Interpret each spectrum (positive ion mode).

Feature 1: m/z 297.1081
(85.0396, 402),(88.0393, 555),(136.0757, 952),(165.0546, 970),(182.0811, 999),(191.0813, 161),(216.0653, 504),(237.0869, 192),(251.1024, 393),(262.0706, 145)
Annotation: [M+H]+ of C13H16N2O6; probably Aspartyltyrosine, NC(CC(=O)O)C(=O)NC(Cc1ccc(O)cc1)C(=O)O or a near isomer. Class: Carboxylic acids and derivatives. Confidence 0.72. RT = 1.9 min.
Peak assignments: 85.0396 C3H5N2O+; 88.0393 C3H6NO2+; 136.0757 C8H10NO+; 165.0546 C9H9O3+; 182.0811 C9H12NO3+; 191.0813 C10H11N2O2+; 216.0653 C12H10NO3+ loss of CH7NO3; 237.0869 C11H13N2O4+ loss of C2H4O2; 251.1024 C12H15N2O4+ loss of CH2O2; 262.0706 C13H12NO5+ loss of H2O + NH3
Chance of each structure for C13H16N2O6 [M+H]+: 0.72 Aspartyltyrosine, NC(CC(=O)O)C(=O)NC(Cc1ccc(O)cc1)C(=O)O; 0.04 NC(CC(=O)NC(Cc1ccc(O)cc1)C(=O)O)C(=O)O; 0.24 not listed

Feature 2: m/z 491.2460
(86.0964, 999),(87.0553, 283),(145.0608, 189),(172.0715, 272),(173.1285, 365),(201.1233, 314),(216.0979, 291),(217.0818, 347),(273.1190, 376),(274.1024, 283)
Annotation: Tentative composition C19H35N6O9+. Confidence 0.56. RT = 2.0 min.
Peak assignments: 86.0964 C5H12N+; 87.0553 C3H7N2O+; 145.0608 C5H9N2O3+; 172.0715 C6H10N3O3+; 173.1285 C8H17N2O2+; 201.1233 C9H17N2O3+; 216.0979 C8H14N3O4+; 217.0818 C8H13N2O5+; 273.1190 C10H17N4O5+; 274.1024 C10H16N3O6+
Chance of each structure for C19H34N6O9 [M+H]+: 0.15 CCC(C)C(NC(=O)CNC(=O)C(NC(=O)C(N)CC(N)=O)C(C)O)C(=O)NC(CO)C(=O)O; 0.85 not listed

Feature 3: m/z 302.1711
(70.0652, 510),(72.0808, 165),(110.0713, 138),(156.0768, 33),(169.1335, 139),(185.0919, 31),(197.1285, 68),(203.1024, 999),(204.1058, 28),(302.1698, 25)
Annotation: Tentatively Val-Pro-Ser, CC(C)C(N)C(=O)N1CCCC1C(=O)NC(CO)C(=O)O or a related isomer (C13H23N3O5, [M+H]+). Class: Polypeptides. Confidence 0.59. RT = 2.0 min.
Peak assignments: 70.0652 C4H8N+; 72.0808 C4H10N+; 110.0713 C5H8N3+; 169.1335 C9H17N2O+; 197.1285 C10H17N2O2+; 203.1024 C8H15N2O4+ loss of C5H9NO; 302.1698 C13H24N3O5+ (precursor)
Chance of each structure for C13H23N3O5 [M+H]+: 0.59 Val-Pro-Ser, CC(C)C(N)C(=O)N1CCCC1C(=O)NC(CO)C(=O)O; 0.41 not listed

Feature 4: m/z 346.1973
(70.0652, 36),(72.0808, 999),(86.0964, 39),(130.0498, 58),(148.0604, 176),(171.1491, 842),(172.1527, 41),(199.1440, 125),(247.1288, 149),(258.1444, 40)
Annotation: Tentatively Val-Val-Glu, CC(C)C(N)C(=O)NC(C(=O)NC(CCC(=O)O)C(=O)O)C(C)C or a related isomer (C15H27N3O6, [M+H]+). Class: Polypeptides. Confidence 0.65. RT = 2.0 min.
Peak assignments: 72.0808 C4H10N+; 130.0498 C5H8NO3+; 148.0604 C5H10NO4+; 171.1491 C9H19N2O+; 199.1440 C10H19N2O2+; 247.1288 C10H19N2O5+ loss of C5H9NO
Chance of each structure for C15H27N3O6 [M+H]+: 0.65 Val-Val-Glu, CC(C)C(N)C(=O)NC(C(=O)NC(CCC(=O)O)C(=O)O)C(C)C; 0.35 not listed

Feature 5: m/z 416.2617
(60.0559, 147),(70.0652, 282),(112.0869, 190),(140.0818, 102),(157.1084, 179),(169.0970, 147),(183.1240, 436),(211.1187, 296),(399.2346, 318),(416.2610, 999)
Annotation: Likely formula C17H33N7O5 ([M+H]+, ion C17H34N7O5+). Class: Polypeptides. Confidence 0.76. RT = 2.0 min.
Peak assignments: 70.0652 C4H8N+; 112.0869 C5H10N3+; 140.0818 C6H10N3O+; 157.1084 C6H13N4O+; 169.0970 C8H13N2O2+; 183.1240 C8H15N4O+; 211.1187 C9H15N4O2+; 399.2346 C17H31N6O5+ loss of NH3; 416.2610 C17H34N7O5+ (precursor)
Chance of each structure for C17H33N7O5 [M+H]+: 0.10 CC(C)CC(NC(=O)C(CCCN=C(N)N)NC(=O)C(C)N)C(=O)NCC(=O)O; 0.04 CCCC(NC(=O)C(C)NC(=O)C(N)CCCNC(=N)N)C(=O)NC(C)C(=O)O (in silico); 0.86 not listed

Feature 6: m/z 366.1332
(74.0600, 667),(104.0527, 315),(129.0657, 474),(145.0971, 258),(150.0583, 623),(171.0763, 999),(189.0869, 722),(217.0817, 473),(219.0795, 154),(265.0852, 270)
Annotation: [M+H]+ of C13H23N3O7S; probably Thr-Asp-Met, CSCCC(NC(=O)C(CC(=O)O)NC(=O)C(N)C(C)O)C(=O)O or a near isomer. Confidence 0.70. RT = 2.0 min.
Peak assignments: 74.0600 C3H8NO+; 104.0527 C4H10NS+; 129.0657 C5H9N2O2+; 145.0971 C6H13N2O2+; 150.0583 C5H12NO2S+; 171.0763 C7H11N2O3+; 189.0869 C7H13N2O4+; 217.0817 C8H13N2O5+; 219.0795 C8H15N2O3S+; 265.0852 C9H17N2O5S+
Chance of each structure for C13H23N3O7S [M+H]+: 0.70 Thr-Asp-Met, CSCCC(NC(=O)C(CC(=O)O)NC(=O)C(N)C(C)O)C(=O)O; 0.30 not listed

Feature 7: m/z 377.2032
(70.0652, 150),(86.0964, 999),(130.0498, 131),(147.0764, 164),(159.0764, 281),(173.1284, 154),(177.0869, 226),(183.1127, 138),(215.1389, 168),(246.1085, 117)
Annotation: Tentative composition C15H29N4O7+. Confidence 0.80. RT = 2.0 min.
Peak assignments: 70.0652 C4H8N+; 86.0964 C5H12N+; 130.0498 C5H8NO3+; 147.0764 C5H11N2O3+; 159.0764 C6H11N2O3+; 173.1284 C8H17N2O2+; 177.0869 C6H13N2O4+; 183.1127 C9H15N2O2+; 215.1389 C10H19N2O3+; 246.1085 C9H16N3O5+
Chance of each structure for C15H28N4O7 [M+H]+: 0.04 CCC(C)C(N)C(=O)NC(CO)C(=O)NC(CO)C(=O)NC(C)C(=O)O (in silico); 0.04 CC(C)CC(N)C(=O)NC(CO)C(=O)NC(CO)C(=O)NC(C)C(=O)O (in silico); 0.03 CC(C)CC(N)C(=O)NC(CO)C(=O)NC(C)C(=O)NC(CO)C(=O)O (in silico); 0.89 not listed

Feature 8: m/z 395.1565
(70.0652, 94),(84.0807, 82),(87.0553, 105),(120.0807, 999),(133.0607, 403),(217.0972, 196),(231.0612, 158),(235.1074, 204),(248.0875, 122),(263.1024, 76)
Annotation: Tentatively Phe-Asp-Asn, NC(=O)CC(NC(=O)C(CC(=O)O)NC(=O)C(N)Cc1ccccc1)C(=O)O or a related isomer (C17H22N4O7, [M+H]+). Class: Polypeptides. Confidence 0.68. RT = 2.1 min.
Peak assignments: 70.0652 C4H8N+; 84.0807 C5H10N+; 87.0553 C3H7N2O+; 120.0807 C8H10N+; 133.0607 C4H9N2O3+; 217.0972 C12H13N2O2+; 231.0612 C8H11N2O6+; 235.1074 C12H15N2O3+; 248.0875 C8H14N3O6+; 263.1024 C13H15N2O4+
Chance of each structure for C17H22N4O7 [M+H]+: 0.68 Phe-Asp-Asn, NC(=O)CC(NC(=O)C(CC(=O)O)NC(=O)C(N)Cc1ccccc1)C(=O)O; 0.32 not listed

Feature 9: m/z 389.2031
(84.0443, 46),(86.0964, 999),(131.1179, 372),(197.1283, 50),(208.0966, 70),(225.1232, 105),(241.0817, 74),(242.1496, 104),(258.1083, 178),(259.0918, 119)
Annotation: Tentatively Leu-Gln-Glu, CC(C)CC(N)C(=O)NC(CCC(N)=O)C(=O)NC(CCC(=O)O)C(=O)O or a related isomer (C16H28N4O7, [M+H]+). Confidence 0.51. RT = 2.1 min.
Peak assignments: 84.0443 C4H6NO+; 86.0964 C5H12N+; 131.1179 C6H15N2O+; 197.1283 C10H17N2O2+; 208.0966 C11H14NO3+; 225.1232 C11H17N2O3+; 241.0817 C10H13N2O5+; 242.1496 C11H20N3O3+; 258.1083 C10H16N3O5+; 259.0918 C10H15N2O6+
Chance of each structure for C16H28N4O7 [M+H]+: 0.17 Ile-Gln-Glu, CCC(C)C(N)C(=O)NC(CCC(N)=O)C(=O)NC(CCC(=O)O)C(=O)O; 0.11 Leu-Gln-Glu, CC(C)CC(N)C(=O)NC(CCC(N)=O)C(=O)NC(CCC(=O)O)C(=O)O; 0.72 not listed

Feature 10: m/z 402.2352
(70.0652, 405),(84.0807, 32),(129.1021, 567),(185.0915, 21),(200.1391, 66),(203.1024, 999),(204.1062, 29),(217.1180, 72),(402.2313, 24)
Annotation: Tentative composition C17H32N5O6+. This ion alone may not settle the call. Confidence 0.87. RT = 2.1 min.
Peak assignments: 70.0652 C4H8N+; 129.1021 C6H13N2O+; 200.1391 C9H18N3O2+; 203.1024 C8H15N2O4+; 217.1180 C9H17N2O4+; 402.2313 C17H32N5O6+ (precursor)

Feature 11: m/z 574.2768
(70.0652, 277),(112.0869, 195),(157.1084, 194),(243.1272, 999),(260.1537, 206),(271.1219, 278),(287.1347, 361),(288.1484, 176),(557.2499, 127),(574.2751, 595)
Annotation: Tentative composition C22H40N9O7S+. Confidence 0.56. RT = 2.1 min.
Peak assignments: 70.0652 C4H8N+; 112.0869 C5H10N3+; 157.1084 C6H13N4O+; 243.1272 C10H19N4OS+; 260.1537 C10H22N5OS+; 287.1347 C11H19N4O5+; 557.2499 C22H37N8O7S+ loss of NH3; 574.2751 C22H40N9O7S+ (precursor)

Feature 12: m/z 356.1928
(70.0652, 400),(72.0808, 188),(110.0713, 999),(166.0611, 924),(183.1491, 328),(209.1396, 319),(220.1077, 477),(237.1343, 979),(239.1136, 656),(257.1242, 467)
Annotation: Tentatively CC(C)C(N)C(=O)NC(Cc1cnc[nH]1)C(=O)NC(C(=O)O)C(C)O or a related isomer (C15H25N5O5, [M+H]+). Class: Polypeptides. Confidence 0.67. RT = 2.1 min.
Peak assignments: 70.0652 C4H8N+; 72.0808 C4H10N+; 110.0713 C5H8N3+; 166.0611 C7H8N3O2+; 183.1491 C10H19N2O+; 209.1396 C10H17N4O+; 220.1077 C11H14N3O2+; 237.1343 C11H17N4O2+; 239.1136 C10H15N4O3+; 257.1242 C10H17N4O4+ loss of C5H9NO
Chance of each structure for C15H25N5O5 [M+H]+: 0.67 CC(C)C(N)C(=O)NC(Cc1cnc[nH]1)C(=O)NC(C(=O)O)C(C)O; 0.33 not listed

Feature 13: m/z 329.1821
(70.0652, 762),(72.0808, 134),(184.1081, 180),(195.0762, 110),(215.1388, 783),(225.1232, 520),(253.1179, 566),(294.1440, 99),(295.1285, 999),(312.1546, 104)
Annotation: Composition C14H25N4O5+; not identified further. Confidence 1.00. RT = 2.2 min.
Peak assignments: 70.0652 C4H8N+; 72.0808 C4H10N+; 184.1081 C8H14N3O2+; 195.0762 C9H11N2O3+; 215.1388 C10H19N2O3+; 225.1232 C11H17N2O3+; 253.1179 C12H17N2O4+ loss of C2H8N2O; 294.1440 C14H20N3O4+ loss of H2O + NH3; 312.1546 C14H22N3O5+ loss of NH3

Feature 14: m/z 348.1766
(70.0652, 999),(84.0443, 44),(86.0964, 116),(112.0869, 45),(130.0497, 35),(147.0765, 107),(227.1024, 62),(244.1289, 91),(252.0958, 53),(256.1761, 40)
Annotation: Likely formula C14H25N3O7 ([M+H]+, ion C14H26N3O7+). Class: Polypeptides. A better scan would help confirm this. Confidence 0.92. RT = 2.2 min.
Peak assignments: 70.0652 C4H8N+; 84.0443 C4H6NO+; 86.0964 C5H12N+; 112.0869 C5H10N3+; 147.0765 C5H11N2O3+; 227.1024 C10H15N2O4+; 244.1289 C10H18N3O4+
Chance of each structure for C14H25N3O7 [M+H]+: 0.13 Leu-Ser-Glu, CC(C)CC(N)C(=O)NC(CO)C(=O)NC(CCC(=O)O)C(=O)O; 0.87 not listed

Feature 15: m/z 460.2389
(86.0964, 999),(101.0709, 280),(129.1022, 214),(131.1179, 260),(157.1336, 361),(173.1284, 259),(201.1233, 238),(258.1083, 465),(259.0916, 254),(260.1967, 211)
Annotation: Likely formula C19H33N5O8 ([M+H]+, ion C19H34N5O8+). A better scan would help confirm this. Confidence 0.80. RT = 2.2 min.
Peak assignments: 86.0964 C5H12N+; 101.0709 C4H9N2O+; 129.1022 C6H13N2O+; 131.1179 C6H15N2O+; 157.1336 C8H17N2O+; 173.1284 C8H17N2O2+; 201.1233 C9H17N2O3+; 258.1083 C10H16N3O5+; 259.0916 C10H15N2O6+; 260.1967 C12H26N3O3+

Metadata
Species named by the depositors: Mammalia
Instrument: Q Exactive
Study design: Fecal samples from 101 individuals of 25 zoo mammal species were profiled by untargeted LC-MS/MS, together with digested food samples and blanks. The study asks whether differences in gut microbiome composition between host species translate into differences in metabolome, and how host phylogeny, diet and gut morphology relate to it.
Extract: 50% methanol
Material: in vitro digested food
Method: LC-MS/MS, Q Exactive, DDA
Data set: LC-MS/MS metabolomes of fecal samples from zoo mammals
Tags: Feces
